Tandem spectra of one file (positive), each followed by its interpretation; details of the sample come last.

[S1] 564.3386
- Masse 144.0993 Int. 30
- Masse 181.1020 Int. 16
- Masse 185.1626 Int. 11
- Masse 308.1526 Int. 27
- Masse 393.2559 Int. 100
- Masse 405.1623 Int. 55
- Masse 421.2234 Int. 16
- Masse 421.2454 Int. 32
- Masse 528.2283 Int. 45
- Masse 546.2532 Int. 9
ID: Likely formula C28H45N5O7 ([M+H]+, ion C28H46N5O7+). A better scan would help confirm this. It comes off at 17.8 min.
Assigned peaks: 421.2454: C21H33N4O5+ loss of C7H13NO2; 421.2234: C23H33O7+ loss of C5H13N5; 393.2559: C25H33N2O2+ loss of C3H13N3O5; 308.1526: C17H18N5O+; 181.1020: C14H13+

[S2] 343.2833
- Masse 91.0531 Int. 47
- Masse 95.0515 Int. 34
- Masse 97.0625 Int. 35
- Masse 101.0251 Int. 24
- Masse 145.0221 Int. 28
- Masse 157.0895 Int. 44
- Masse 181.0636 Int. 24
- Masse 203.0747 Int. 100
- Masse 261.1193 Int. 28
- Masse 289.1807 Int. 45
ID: No confident formula. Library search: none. It comes off at 17.8 min.

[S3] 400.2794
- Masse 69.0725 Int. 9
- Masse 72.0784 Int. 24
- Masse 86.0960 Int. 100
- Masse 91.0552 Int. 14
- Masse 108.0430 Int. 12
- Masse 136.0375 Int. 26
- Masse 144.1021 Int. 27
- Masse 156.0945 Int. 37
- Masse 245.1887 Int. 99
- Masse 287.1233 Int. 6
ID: Ion formula probably C20H38N3O5+. It comes off at 17.9 min.
Assigned peaks: 156.0945: C12H12+•; 144.1021: C7H14NO2+; 91.0552: C7H7+; 86.0960: C5H12N+
Ranked candidates for C20H37N3O5 [M+H]+: CCCCC(NC(=O)C(CC(C)C)NC(=O)C(CC(C)C)NC(C)=O)C(=O)O, p=0.38; none of these, p=0.62

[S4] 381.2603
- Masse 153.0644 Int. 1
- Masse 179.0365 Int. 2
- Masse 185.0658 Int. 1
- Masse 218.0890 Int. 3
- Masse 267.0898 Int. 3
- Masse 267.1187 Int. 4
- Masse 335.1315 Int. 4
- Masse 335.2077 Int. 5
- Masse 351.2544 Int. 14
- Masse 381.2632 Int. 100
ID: Ion formula probably C20H38NaO5+. This ion alone may not settle the call. It comes off at 17.9 min.

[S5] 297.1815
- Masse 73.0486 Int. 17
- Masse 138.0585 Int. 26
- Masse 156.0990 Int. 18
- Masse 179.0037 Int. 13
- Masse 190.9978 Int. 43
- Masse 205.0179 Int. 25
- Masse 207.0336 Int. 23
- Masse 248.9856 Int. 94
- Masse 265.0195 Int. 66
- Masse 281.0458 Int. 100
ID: Likely siloxane background ion. It comes off at 18.1 min.

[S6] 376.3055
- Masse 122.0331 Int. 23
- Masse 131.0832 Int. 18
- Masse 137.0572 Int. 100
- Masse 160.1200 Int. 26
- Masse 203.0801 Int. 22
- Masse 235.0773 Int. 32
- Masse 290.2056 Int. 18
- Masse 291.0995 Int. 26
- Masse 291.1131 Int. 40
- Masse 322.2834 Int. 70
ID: Ion formula probably C20H42NO5+. A better scan would help confirm this. Some main peaks are unassigned, so the spectrum may be mixed. It comes off at 18.1 min.

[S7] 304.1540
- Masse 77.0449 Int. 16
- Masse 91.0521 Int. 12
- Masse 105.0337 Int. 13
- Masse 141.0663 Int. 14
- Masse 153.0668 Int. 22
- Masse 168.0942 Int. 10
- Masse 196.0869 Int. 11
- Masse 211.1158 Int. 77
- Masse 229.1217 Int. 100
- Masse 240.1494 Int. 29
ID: Ion formula probably C17H22NO4+. It comes off at 18.2 min.

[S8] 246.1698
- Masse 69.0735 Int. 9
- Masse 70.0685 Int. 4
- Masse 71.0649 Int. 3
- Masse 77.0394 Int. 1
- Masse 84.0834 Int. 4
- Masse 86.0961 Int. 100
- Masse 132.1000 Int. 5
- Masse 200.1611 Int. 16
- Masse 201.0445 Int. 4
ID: Ion formula probably C12H24NO4+. A better scan would help confirm this. It comes off at 18.3 min.
Assigned peaks: 86.0961: C5H12N+ loss of C7H12O4

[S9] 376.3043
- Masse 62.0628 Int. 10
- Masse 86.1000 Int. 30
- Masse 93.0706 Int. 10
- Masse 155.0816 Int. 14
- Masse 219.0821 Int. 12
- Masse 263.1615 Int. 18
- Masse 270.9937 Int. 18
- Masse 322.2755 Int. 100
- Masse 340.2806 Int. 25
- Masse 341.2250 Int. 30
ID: Ion formula probably C20H42NO5+. A better scan would help confirm this. It comes off at 18.3 min.

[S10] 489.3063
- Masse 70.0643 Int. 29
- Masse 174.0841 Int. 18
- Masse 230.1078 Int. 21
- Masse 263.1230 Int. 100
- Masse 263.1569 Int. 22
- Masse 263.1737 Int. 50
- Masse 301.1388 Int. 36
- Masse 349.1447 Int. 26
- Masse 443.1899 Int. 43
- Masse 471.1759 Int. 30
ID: Composition C26H41N4O5+; not identified further. A better scan would help confirm this. It comes off at 18.3 min.

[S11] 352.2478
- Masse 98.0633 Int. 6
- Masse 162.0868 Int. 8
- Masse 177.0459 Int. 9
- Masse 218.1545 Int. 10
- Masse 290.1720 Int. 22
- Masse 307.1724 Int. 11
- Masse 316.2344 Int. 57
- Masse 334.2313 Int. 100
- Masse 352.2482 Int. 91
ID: Ion formula probably C20H34NO4+. It comes off at 18.4 min.

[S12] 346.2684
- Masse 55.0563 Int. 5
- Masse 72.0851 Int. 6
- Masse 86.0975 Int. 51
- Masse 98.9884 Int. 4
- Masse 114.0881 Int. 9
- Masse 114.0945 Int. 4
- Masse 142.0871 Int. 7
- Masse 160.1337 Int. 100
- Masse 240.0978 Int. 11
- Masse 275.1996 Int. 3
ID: Low-mass fragments fit 142.0871 C7H12NO2+, 86.0975 C5H12N+. Formula candidates: C17H36N3O4+ (54% of fragment height). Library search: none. It comes off at 18.4 min.

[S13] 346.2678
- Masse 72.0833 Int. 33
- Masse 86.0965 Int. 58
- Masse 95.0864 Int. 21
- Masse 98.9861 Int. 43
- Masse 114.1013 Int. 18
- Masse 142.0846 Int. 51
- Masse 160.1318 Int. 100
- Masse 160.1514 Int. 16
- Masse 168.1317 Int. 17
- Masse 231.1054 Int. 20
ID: Low-mass fragments fit 95.0864 C7H11+, 86.0965 C5H12N+. No confident formula. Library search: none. It comes off at 18.4 min.

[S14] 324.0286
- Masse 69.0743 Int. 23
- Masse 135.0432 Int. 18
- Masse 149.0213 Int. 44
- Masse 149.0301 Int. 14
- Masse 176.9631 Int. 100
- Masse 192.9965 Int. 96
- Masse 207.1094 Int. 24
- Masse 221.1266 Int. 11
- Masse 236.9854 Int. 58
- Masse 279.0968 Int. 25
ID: Likely inorganic or metal-containing ion. A better scan would help confirm this. It comes off at 18.5 min.

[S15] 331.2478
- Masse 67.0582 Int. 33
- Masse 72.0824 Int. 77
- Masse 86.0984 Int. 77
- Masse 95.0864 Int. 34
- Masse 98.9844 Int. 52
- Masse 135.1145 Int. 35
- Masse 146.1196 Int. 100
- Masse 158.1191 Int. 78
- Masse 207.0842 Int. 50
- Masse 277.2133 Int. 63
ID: Low-mass fragments fit 95.0864 C7H11+. No confident formula. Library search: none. It comes off at 18.5 min.

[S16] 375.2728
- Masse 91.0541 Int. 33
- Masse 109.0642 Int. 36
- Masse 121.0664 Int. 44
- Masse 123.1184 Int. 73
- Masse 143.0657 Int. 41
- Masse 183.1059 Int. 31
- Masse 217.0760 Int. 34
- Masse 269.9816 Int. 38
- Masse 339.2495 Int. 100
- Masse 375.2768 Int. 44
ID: Ion formula probably C20H39O6+. A better scan would help confirm this. It comes off at 18.5 min.

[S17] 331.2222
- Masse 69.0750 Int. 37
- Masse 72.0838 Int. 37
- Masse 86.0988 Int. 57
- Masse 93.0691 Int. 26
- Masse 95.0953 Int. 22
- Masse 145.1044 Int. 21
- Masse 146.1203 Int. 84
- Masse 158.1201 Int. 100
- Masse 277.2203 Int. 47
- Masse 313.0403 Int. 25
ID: Composition C16H31N2O5+; not identified further. A better scan would help confirm this. Some main peaks are unassigned, so the spectrum may be mixed. It comes off at 18.5 min.

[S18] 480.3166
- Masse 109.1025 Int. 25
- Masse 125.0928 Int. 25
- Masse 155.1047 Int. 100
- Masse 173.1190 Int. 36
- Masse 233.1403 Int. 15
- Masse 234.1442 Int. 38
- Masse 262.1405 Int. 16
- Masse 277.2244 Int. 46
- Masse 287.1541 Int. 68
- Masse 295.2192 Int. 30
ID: Low-mass fragments fit 109.1025 C8H13+. No confident formula. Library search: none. It comes off at 18.6 min.

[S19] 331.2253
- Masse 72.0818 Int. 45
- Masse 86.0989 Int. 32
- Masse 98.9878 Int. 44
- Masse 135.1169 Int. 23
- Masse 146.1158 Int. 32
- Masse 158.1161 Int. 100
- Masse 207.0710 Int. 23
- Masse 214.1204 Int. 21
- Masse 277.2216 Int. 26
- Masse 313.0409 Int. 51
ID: Ion formula probably C21H31O3+. The call may need more than this one scan. Some main peaks are unassigned, so the spectrum may be mixed. It comes off at 18.6 min.

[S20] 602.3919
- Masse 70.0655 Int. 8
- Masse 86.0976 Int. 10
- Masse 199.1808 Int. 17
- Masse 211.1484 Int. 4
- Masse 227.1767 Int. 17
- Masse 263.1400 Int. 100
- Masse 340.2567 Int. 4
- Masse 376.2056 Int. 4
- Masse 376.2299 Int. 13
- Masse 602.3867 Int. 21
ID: Likely formula C32H51N5O6 ([M+H]+, ion C32H52N5O6+). Class: Polypeptides. It comes off at 18.6 min.
Assigned peaks: 602.3867: C32H52N5O6+ (precursor); 263.1400: C14H19N2O3+; 227.1767: C12H23N2O2+; 211.1484: C16H19+; 199.1808: C11H23N2O+; 86.0976: C5H12N+; 70.0655: C4H8N+

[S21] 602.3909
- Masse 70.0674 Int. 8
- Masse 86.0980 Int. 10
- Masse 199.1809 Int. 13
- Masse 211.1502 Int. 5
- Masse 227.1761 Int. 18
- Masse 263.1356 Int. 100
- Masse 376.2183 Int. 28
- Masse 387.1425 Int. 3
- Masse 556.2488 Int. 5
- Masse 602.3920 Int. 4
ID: Likely formula C32H51N5O6 ([M+H]+, ion C32H52N5O6+). Class: Polypeptides. It comes off at 18.6 min.
Assigned peaks: 602.3920: C32H52N5O6+ (precursor); 376.2183: C15H30N5O6+; 263.1356: C9H19N4O5+; 227.1761: C12H23N2O2+; 211.1502: C16H19+; 199.1809: C11H23N2O+

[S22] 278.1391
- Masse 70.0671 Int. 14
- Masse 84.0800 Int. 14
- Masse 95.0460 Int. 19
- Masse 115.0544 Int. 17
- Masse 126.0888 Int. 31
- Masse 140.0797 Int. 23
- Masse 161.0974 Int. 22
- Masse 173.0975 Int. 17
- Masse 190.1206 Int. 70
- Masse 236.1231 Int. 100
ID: Low-mass fragments fit 115.0544 C9H7+, 84.0800 C5H10N+. No confident formula. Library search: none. It comes off at 18.6 min.

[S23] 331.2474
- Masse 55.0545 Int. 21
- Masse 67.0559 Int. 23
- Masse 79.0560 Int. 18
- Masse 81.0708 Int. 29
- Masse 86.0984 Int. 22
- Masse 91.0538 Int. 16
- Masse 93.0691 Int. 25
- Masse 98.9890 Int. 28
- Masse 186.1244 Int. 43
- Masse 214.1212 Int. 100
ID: Low-mass fragments fit 91.0538 C7H7+, 81.0708 C6H9+, 55.0545 C4H7+. No confident formula. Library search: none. It comes off at 18.6 min.

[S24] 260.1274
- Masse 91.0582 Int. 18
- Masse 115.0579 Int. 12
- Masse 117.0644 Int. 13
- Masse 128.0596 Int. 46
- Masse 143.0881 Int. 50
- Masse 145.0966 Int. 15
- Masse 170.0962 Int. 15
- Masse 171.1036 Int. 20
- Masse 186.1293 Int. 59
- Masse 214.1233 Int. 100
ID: Ion formula probably C15H18NO3+. A better scan would help confirm this. It comes off at 18.7 min.
Assigned peaks: 214.1233: C14H16NO+ loss of CH2O2; 186.1293: C13H16N+ loss of C2H2O3; 171.1036: C12H13N+•; 170.0962: C12H12N+ loss of C3H6O3

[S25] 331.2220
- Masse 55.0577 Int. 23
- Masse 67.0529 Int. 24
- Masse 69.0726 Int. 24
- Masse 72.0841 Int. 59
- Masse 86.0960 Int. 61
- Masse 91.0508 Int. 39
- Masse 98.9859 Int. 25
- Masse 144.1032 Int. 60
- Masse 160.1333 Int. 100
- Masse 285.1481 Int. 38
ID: Composition C16H31N2O5+; not identified further. A better scan would help confirm this. It comes off at 18.7 min.

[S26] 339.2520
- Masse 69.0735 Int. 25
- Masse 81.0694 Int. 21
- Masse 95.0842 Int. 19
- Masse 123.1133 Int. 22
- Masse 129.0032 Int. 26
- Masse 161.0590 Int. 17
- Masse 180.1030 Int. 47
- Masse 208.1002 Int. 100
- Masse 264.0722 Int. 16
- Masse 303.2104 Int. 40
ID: Ion formula probably C20H35O4+. A better scan would help confirm this. Some main peaks are unassigned, so the spectrum may be mixed. It comes off at 18.8 min.

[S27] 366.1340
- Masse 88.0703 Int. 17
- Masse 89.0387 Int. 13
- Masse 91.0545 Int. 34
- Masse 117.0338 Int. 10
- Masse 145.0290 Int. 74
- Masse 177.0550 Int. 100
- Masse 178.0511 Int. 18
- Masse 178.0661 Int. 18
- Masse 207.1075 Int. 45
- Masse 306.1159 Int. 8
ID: Ion formula probably C21H20NO5+. It comes off at 18.8 min.
Assigned peaks: 178.0661: C13H8N+ loss of C8H12O5; 178.0511: C9H8NO3+ loss of C12H12O2; 177.0550: C10H9O3+ loss of C11H11NO2; 145.0290: C9H5O2+; 117.0338: C8H5O+; 91.0545: C7H7+; 89.0387: C7H5+

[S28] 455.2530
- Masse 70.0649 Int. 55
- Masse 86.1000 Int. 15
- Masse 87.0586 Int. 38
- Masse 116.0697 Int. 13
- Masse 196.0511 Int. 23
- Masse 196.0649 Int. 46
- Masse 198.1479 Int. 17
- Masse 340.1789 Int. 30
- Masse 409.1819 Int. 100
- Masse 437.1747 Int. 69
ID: Low-mass fragments fit 116.0697 C5H10NO2+, 70.0649 C4H8N+. No confident formula. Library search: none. It comes off at 18.8 min.

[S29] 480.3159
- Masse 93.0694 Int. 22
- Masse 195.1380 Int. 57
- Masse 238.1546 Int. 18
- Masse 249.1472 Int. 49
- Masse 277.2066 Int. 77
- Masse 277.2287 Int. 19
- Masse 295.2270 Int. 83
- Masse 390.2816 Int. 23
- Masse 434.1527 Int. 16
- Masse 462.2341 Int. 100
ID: Composition C23H46NO9+; not identified further. A better scan would help confirm this. It comes off at 18.8 min.

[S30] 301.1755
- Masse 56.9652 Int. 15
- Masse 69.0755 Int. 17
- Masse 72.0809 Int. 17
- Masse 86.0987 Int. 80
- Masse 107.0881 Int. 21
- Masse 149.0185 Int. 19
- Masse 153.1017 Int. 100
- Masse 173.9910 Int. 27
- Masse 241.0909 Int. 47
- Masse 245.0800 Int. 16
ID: Low-mass fragments fit 72.0809 C4H10N+. No confident formula. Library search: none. It comes off at 18.9 min.

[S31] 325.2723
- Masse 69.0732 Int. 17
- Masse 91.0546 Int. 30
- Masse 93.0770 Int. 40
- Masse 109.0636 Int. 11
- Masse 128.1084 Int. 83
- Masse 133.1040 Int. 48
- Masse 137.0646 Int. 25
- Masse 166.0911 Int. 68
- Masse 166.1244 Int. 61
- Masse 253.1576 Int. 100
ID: Low-mass fragments fit 91.0546 C7H7+. No confident formula. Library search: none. It comes off at 18.9 min.

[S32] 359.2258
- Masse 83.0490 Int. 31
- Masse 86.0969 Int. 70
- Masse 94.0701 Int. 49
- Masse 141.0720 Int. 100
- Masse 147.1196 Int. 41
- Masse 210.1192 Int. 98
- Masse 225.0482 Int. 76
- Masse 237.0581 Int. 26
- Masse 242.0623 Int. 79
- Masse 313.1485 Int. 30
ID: Low-mass fragments fit 86.0969 C5H12N+. No confident formula. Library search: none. It comes off at 19.0 min.

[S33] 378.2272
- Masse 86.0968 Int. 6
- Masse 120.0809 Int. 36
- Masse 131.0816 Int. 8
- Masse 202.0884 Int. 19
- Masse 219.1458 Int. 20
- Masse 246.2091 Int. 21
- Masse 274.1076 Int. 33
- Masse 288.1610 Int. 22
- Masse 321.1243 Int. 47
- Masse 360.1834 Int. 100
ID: Low-mass fragments fit 131.0816 C5H11N2O2+, 120.0809 C8H10N+, 86.0968 C5H12N+. No confident formula. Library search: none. It comes off at 19.0 min.

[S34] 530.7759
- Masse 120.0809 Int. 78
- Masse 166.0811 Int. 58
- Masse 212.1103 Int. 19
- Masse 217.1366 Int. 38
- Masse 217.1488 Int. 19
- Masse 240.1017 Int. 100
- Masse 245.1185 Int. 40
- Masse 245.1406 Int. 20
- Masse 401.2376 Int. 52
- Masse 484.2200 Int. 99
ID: Low-mass fragments fit 120.0809 C8H10N+. No confident formula. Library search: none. It comes off at 19.1 min.

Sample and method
Source given for the study: vinegar
Instrument: Agilent 5977B,  TripleTOF5600
Material: commercial vinegar
Project: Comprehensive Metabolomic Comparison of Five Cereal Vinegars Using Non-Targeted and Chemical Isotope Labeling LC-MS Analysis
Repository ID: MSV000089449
